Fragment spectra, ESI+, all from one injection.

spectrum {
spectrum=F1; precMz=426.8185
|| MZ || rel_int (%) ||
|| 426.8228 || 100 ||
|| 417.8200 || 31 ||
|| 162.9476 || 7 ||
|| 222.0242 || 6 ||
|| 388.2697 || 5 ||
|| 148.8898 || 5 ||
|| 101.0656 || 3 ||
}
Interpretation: Likely inorganic or metal-containing ion. Elutes at 488 s.

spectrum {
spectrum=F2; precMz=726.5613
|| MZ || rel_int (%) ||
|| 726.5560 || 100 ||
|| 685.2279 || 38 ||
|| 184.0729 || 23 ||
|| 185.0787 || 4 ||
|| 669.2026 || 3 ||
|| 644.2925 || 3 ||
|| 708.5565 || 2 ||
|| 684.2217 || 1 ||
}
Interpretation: Tentative composition C41H78N2O6P+. What was isolated is the M+1 isotope of that ion. Elutes at 309 s.

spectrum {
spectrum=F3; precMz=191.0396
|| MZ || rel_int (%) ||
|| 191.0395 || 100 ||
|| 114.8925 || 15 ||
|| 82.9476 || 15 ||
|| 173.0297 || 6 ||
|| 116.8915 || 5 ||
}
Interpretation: Likely inorganic or metal-containing ion. Elutes at 23 s.

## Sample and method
Method: positive mode
Run type: pooled QC
Data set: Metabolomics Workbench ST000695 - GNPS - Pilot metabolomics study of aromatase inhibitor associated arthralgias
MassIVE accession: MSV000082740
